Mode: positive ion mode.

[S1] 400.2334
Minor, 0-15%: m/z 99.044 [C5H7O2+], 135.081 [C9H11O+], 231.139, 245.118, 255.138 [C17H19O2+], 259.134, 275.164 [C17H23O3+], 289.145 [C17H21O4+], 291.124, 311.164 [C20H23O3+ (loss of H11NO4)], 323.150 [C17H23O6+ (loss of C3H11NO)], 329.139, 383.208
Moderate, 15-50%: m/z 107.086 [C8H11+], 149.023 [C8H5O3+], 165.091 [C10H13O2+], 183.102 [C10H15O3+], 193.050 [C10H9O4+], 205.123 [C13H17O2+], 273.149 [C17H21O3+], 283.169 [C19H23O2+], 291.160 [C17H23O4+], 301.144 [C18H21O4+ (loss of C2H13NO3)], 301.180 [C19H25O3+ (loss of CH9NO4)], 307.155 [C17H23O5+ (loss of C3H11NO2)], 319.155 [C18H23O5+ (loss of C2H11NO2)], 319.192 [C19H27O4+ (loss of CH7NO3)], 325.167, 329.176 [C20H25O4+ (loss of H9NO3)], 337.165 [C18H25O6+ (loss of C2H9NO)], 347.149, 365.159, 383.167
Major, 50-100%: m/z 173.081 [C8H13O4+], 347.186 [C20H27O5+ (loss of 2 H2O + NH3)], 365.198
Assignment: Likely formula C20H30O7 ([M+NH4]+, ion C20H34NO7+). RT = 382 s

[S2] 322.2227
Minor, 0-15%: m/z 113.965
Moderate, 15-50%: m/z 81.070 [C6H9+], 85.065 [C5H9O+], 93.070 [C7H9+], 95.049 [C6H7O+], 107.086 [C8H11+], 115.076 [C6H11O2+], 121.102 [C9H13+], 124.974, 127.075 [C7H11O2+], 135.117 [C10H15+], 159.102 [C8H15O3+], 163.112 [C11H15O+], 173.096 [C12H13O+], 173.133 [C13H17+], 199.132, 203.127 [C10H19O4+], 210.212, 230.160, 241.122, 259.132, 287.162, 304.159, 304.194, 305.174
Major, 50-100%: m/z 101.060 [C5H9O2+], 287.128, 305.138
Assignment: Tentative composition C15H32NO6+. RT = 393 s

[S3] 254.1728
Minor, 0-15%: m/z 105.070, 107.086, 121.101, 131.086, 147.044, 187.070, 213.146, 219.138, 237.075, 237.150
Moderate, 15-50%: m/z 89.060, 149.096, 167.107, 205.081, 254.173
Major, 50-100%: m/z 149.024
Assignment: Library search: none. No formula scored well. Low-mass fragments fit 89.060 C4H9O2+. Often a marker: 89.060 (polyethylene glycol unit); isomers are possible. RT = 412 s

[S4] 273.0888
Minor, 0-15%: m/z 98.984 [H4O4P+], 107.049, 115.054 [C9H7+], 117.070 [C9H9+], 205.026 [C7H10O5P+ (loss of C5H8)], 273.089 [C12H18O5P+ precursor]
Moderate, 15-50%: m/z 99.081 [C6H11O+]
Major, 50-100%: m/z 175.016 [C6H8O4P+ (loss of C6H10O)], 187.016 [C7H8O4P+ (loss of C5H10O)], 215.047 [C9H12O4P+ (loss of C3H6O)]
Assignment: Tentative composition C12H18O5P+. RT = 416 s

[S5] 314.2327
Minor, 0-15%: m/z 85.028 [C4H5O2+], 93.070 [C7H9+], 99.044 [C5H7O2+], 111.044 [C6H7O2+], 119.086 [C9H11+], 121.101 [C9H13+], 123.080 [C8H11O+], 126.091, 133.101 [C10H13+], 141.091 [C8H13O2+], 159.118 [C12H15+], 167.107 [C10H15O2+], 175.111, 177.067, 193.123, 215.047, 221.094, 251.127, 261.149, 269.177, 279.124
Moderate, 15-50%: m/z 83.049 [C5H7O+], 95.086 [C7H11+], 107.086 [C8H11+], 109.065 [C7H9O+], 149.097 [C10H13O+], 153.091 [C9H13O2+], 172.133 [C9H18NO2+], 177.091, 195.102, 205.159 [C14H21O+], 279.159, 297.169
Major, 50-100%: m/z 154.123 [C9H16NO+], 233.154 [C15H21O2+ (loss of C2H11NO2)], 251.164 [C15H23O3+ (loss of C2H9NO)]
Assignment: Tentative composition C17H32NO4+. RT = 417 s

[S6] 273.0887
Minor, 0-15%: m/z 98.984 [H4O4P+], 99.044 [C5H7O2+], 107.049 [C7H7O+], 109.101, 115.054 [C9H7+], 117.070 [C9H9+], 135.081, 197.117, 205.026 [C7H10O5P+ (loss of C5H8)], 273.085
Moderate, 15-50%: m/z 175.016 [C6H8O4P+ (loss of C6H10O)]
Major, 50-100%: m/z 187.016 [C7H8O4P+ (loss of C5H10O)], 215.047 [C9H12O4P+ (loss of C3H6O)]
Assignment: Tentative composition C12H18O5P+. RT = 425 s

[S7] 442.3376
Minor, 0-15%: m/z 89.060 [C4H9O2+], 99.044 [C5H7O2+], 99.081 [C6H11O+], 101.096, 115.076 [C6H11O2+], 133.086, 251.185 [C12H27O5+], 425.311 [C21H45O8+ (loss of NH3)]
Moderate, 15-50%: m/z 175.133 [C9H19O3+], 233.175 [C12H25O4+]
Major, 50-100%: m/z 117.091 [C6H13O2+]
Assignment: Likely PPG (7), CC(O)COC(C)COC(C)COC(C)COC(C)COC(C)COC(C)CO (C21H44O8, [M+NH4]+). Class: Organooxygen compounds. RT = 426 s.
Candidates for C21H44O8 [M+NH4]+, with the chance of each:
- PPG (7), CC(O)COC(C)COC(C)COC(C)COC(C)COC(C)COC(C)CO, p=76%
- CC(O)COCC(C)OCC(C)OCC(C)OCC(C)OCC(C)OCC(C)O, p=4%
- none of these, p=20%

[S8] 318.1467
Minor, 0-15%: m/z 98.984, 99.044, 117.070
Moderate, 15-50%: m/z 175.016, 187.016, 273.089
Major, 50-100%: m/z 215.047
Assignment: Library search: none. Candidate ion formulas, none certain: C14H25NO5P+ 0.64; C19H21NNaO2+ 0.11. If right, neutral C14H24NO5P, [M+H]+. Under C14H25NO5P+: fragments: 273.089 C12H18O5P+, 215.047 C9H12O4P+, 187.016 C7H8O4P+, 175.016 C6H8O4P+, 117.070 C9H9+. Mass differences fit C2H7N to 273.089. RT = 436 s

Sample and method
Source given for the study: environmental samples
MS platform: Q Exactive
This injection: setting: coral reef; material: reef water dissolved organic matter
Dataset: Moorea2021 Diel PearlJam Recharge
MassIVE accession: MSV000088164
